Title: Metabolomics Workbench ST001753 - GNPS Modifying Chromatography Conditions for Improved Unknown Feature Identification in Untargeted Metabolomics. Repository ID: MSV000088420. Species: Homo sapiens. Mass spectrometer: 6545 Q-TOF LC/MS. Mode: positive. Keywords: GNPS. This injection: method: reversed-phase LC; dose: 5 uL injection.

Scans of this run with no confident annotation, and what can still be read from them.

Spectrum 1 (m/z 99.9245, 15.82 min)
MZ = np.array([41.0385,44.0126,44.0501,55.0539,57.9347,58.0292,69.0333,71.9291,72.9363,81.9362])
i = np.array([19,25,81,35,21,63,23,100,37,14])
Precursor loses CO to 71.9291. Formula: undetermined. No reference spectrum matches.

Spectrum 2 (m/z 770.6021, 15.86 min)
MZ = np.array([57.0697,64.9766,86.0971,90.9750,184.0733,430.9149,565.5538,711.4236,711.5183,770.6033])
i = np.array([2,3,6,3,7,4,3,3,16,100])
Ion formula C42H86NNaO7P+; adduct and structure open. This ion alone may not settle the call.

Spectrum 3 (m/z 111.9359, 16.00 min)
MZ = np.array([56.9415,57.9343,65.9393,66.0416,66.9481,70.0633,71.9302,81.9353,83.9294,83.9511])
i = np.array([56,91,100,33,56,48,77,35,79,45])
Likely inorganic or metal-containing ion. (p = 0.65)

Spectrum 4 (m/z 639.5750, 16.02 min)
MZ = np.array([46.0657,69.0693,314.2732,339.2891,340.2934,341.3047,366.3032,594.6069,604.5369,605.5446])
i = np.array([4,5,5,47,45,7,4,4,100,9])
Ion formula probably C39H76NO5+. What was isolated is the M+1 isotope of that ion.

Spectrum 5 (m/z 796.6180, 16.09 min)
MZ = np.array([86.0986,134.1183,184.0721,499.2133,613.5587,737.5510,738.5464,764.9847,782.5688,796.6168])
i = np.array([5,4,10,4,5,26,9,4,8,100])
Ion formula probably C44H88NNaO7P+.

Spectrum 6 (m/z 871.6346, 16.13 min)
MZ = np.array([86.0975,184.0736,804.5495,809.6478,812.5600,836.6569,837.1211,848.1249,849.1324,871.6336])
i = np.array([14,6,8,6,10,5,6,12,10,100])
Ion formula probably C50H90NNaO7P+. What was isolated is the M+1 isotope of that ion.

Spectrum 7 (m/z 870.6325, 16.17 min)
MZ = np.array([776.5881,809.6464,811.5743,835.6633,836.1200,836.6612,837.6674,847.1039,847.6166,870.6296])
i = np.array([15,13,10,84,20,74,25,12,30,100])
Ion formula probably C50H90NNaO7P+. A better scan would help confirm this. Much of the strong signal is not assigned to this ion.

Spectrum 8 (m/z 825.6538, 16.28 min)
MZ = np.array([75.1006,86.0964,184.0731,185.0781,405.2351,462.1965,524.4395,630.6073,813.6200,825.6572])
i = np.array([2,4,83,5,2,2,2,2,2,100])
Probably PC O-40:4, C48H90NO7P, as [M+H]+. What was isolated is the M+1 isotope of that ion. (p = 0.79)
